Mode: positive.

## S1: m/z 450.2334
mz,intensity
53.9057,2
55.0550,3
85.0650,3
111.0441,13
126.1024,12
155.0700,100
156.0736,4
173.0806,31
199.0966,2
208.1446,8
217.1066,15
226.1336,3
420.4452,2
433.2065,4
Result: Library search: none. No confident formula. By mass alone: 126.1024 C6H12N3+, 111.0441 C6H7O2+. Observed at 3.5 min.

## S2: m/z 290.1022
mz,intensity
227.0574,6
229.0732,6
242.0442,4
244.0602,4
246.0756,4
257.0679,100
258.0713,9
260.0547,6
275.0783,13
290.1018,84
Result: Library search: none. No confident formula. Observed at 3.5 min.

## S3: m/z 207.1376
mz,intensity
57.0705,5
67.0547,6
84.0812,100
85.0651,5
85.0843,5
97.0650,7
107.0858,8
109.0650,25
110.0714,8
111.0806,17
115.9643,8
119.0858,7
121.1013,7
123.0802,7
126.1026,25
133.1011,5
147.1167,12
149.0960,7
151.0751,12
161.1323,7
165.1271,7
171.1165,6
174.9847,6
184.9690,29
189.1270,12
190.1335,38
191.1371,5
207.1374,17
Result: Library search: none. No confident formula. By mass alone: 161.1323 C12H17+, 149.0960 C10H13O+, 147.1167 C11H15+, 121.1013 C9H13+, 119.0858 C9H11+, 111.0806 C7H11O+, 109.0650 C7H9O+, 107.0858 C8H11+, 97.0650 C6H9O+, 84.0812 C5H10N+, 67.0547 C5H7+, 57.0705 C4H9+. Observed at 3.5 min.

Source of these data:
Organism or sample type: Euphorbiaceae
MS platform: Q-Exactive Plus
Preparation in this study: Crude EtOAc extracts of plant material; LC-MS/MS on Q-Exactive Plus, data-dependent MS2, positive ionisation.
Method: Q-Exactive Plus, ddMS2, positive mode
Material: plant crude extract
Setting: New Caledonia
Extract: ethyl acetate
Data set: New Caledonian Euphorbiaceae part2
Accession: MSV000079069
